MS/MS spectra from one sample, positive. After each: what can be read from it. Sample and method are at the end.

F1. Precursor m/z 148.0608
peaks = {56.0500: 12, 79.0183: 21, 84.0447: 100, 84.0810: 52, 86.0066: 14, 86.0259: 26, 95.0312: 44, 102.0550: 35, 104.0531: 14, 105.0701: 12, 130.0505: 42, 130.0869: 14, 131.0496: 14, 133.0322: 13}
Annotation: [M+H]+ of C5H9NO4: glutamic acid, NC(CCC(=O)O)C(=O)O. Retention time: 2.7 min.

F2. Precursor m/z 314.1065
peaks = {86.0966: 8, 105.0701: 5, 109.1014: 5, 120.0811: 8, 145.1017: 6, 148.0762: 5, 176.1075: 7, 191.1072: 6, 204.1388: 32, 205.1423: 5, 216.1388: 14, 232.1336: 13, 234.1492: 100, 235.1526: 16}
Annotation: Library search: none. Candidate ion formulas, none certain: C14H20NO5S+ (score 0.32, explains 80%). Losses from the precursor: SO3 to 234.1492. Small ions: 145.1017 C11H13+, 120.0811 C8H10N+, 109.1014 C8H13+, 86.0966 C5H12N+. Retention time: 2.5 min.

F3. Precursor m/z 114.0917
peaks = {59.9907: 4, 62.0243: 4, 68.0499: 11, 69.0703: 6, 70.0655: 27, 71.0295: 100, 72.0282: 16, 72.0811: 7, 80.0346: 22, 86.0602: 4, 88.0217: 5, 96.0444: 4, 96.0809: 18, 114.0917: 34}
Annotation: Ion C6H12NO+, likely [M+H]+ of C6H11NO; structure open. Some main peaks are unassigned, so the spectrum may be mixed. Retention time: 2.7 min.

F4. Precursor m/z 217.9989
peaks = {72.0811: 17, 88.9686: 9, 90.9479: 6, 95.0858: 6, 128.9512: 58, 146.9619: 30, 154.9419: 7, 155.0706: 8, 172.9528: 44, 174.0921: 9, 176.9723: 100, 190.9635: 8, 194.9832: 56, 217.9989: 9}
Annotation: Likely inorganic or metal-containing ion. Estimated probability 0.80. Retention time: 2.4 min.

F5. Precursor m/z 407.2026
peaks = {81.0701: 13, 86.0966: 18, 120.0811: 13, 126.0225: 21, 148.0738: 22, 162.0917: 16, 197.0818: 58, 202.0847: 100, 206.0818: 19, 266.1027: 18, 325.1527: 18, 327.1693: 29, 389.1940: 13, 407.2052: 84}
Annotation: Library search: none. Candidate ion formulas, none certain: C17H31N2O9+ (score 0.71, explains 83%). The first would be C17H30N2O9 as [M+H]+. If C17H31N2O9+: peaks explained: 389.1940 C17H29N2O8+, 206.0818 C11H12NO3+, 197.0818 C10H13O4+, 162.0917 C10H12NO+, 120.0811 C8H10N+, 86.0966 C5H12N+, 81.0701 C6H9+. Retention time: 2.7 min.

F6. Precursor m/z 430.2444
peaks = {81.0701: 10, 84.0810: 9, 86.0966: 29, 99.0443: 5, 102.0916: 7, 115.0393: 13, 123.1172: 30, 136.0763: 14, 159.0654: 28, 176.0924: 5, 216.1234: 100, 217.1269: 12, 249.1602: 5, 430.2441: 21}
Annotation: Likely COC(=O)CCC(=O)OCCN1C(C)(C)CC(OC(=O)CCC(=O)OC)CC1(C)C (C21H35NO8, [M+H]+). Class: Carboxylic acids and derivatives. Estimated probability 0.76. Retention time: 2.6 min.
Candidates for C21H35NO8 [M+H]+, with the chance of each: COC(=O)CCC(=O)OCCN1C(C)(C)CC(OC(=O)CCC(=O)OC)CC1(C)C: 0.76 | something else: 0.24
Peak assignments: 430.2441 = C21H36NO8+ precursor | 216.1234 = C10H18NO4+ | 176.0924 = C7H14NO4+ | 159.0654 = C7H11O4+ from *CCOC(=O)CCC(=O)OC | 136.0763 = C8H10NO+ | 123.1172 = C9H15+ | 115.0393 = C5H7O3+ from *C(=O)CCC(=O)OC | 102.0916 = C5H12NO+ | 99.0443 = C5H7O2+ | 86.0966 = C5H12N+ | 84.0810 = C5H10N+ tetrahydropyridinium (piperidine type) | 81.0701 = C6H9+

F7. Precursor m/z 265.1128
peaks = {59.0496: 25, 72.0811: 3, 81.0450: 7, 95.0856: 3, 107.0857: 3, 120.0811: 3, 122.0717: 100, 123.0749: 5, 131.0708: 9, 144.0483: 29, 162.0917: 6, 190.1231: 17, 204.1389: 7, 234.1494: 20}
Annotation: Tentative composition C12H17N4OS+. Class: Diazines. Estimated probability 0.89. Retention time: 2.4 min.
Peak assignments: 162.0917 = C10H12NO+ loss of C2H5N3S | 144.0483 = C6H10NOS+ loss of C6H7N3 | 122.0717 = C6H8N3+ loss of C6H9NOS | 81.0450 = C4H5N2+ loss of C8H12N2OS | 59.0496 = C3H7O+

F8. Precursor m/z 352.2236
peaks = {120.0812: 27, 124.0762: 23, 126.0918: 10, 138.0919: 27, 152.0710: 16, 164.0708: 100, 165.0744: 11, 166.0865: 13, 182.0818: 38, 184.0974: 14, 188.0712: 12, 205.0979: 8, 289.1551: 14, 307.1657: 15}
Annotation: Tentative composition C18H30N3O4+. Estimated probability 0.70. Retention time: 2.5 min.
Peak assignments: 307.1657 = C16H23N2O4+ loss of C2H7N | 289.1551 = C16H21N2O3+ loss of C2H9NO | 205.0979 = C11H13N2O2+ loss of C7H17NO2 | 188.0712 = C11H10NO2+ loss of C7H20N2O2 | 184.0974 = C9H14NO3+ loss of C9H16N2O | 182.0818 = C9H12NO3+ loss of C9H18N2O | 166.0865 = C9H12NO2+ loss of C9H18N2O2 | 164.0708 = C9H10NO2+ loss of C9H20N2O2 | 152.0710 = C8H10NO2+ | 138.0919 = C8H12NO+ | 126.0918 = C7H12NO+ | 124.0762 = C7H10NO+ | 120.0812 = C8H10N+

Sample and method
Source: Mus musculus
Instrument: Q Exactive
This injection: material: feces
Data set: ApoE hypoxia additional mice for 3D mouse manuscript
Keywords: bile acids, murine
